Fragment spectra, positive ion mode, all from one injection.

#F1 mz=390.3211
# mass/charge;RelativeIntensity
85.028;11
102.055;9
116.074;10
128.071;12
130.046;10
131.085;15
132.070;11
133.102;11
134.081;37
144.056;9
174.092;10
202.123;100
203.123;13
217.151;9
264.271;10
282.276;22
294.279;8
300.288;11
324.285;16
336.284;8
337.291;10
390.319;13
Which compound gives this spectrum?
Ion formula probably C21H44NO5+. It comes off at 198 s.

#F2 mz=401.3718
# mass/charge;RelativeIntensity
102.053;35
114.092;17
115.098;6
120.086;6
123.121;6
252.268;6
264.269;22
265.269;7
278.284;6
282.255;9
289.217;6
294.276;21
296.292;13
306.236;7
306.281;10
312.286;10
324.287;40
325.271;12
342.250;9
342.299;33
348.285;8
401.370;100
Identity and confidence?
Precursor loses C3H9N to 342.299. Small ions: 114.092 C6H12NO+. It comes off at 208 s.

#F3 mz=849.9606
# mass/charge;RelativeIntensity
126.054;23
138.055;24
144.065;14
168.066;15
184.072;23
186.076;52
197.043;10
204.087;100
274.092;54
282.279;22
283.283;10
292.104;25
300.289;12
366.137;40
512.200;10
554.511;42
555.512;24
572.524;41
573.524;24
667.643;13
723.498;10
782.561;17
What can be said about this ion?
Small ions: 144.065 C6H10NO3+, 138.055 C7H8NO2+. It comes off at 335 s.

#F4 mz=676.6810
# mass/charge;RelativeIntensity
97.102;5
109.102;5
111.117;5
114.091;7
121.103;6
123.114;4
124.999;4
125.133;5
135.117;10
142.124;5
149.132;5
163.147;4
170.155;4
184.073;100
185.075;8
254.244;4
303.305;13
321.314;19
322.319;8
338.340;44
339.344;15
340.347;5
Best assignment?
Small ions: 149.132 C11H17+, 135.117 C10H15+, 114.091 C6H12NO+, 97.102 C7H13+. It comes off at 417 s.

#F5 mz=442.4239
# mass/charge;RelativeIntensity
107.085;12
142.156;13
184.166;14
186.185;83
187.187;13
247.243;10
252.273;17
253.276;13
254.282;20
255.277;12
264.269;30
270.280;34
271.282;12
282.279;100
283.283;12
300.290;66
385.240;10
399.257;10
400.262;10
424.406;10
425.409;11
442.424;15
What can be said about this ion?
Ion formula probably C27H56NO3+. Estimated probability 0.80. It comes off at 453 s.
Peak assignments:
  m/z 442.424 C27H56NO3+ precursor
  m/z 300.290 C18H38NO2+
  m/z 282.279 C18H36NO+
  m/z 270.280 C17H36NO+
  m/z 186.185 C11H24NO+
  m/z 107.085 C8H11+

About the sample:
Species: Mus musculus
Mass spectrometer: impact
Material: feces
Genotype: ApoE knockout
Project: ApoE-Knockout Mice Hypoxia Antibiotics
MassIVE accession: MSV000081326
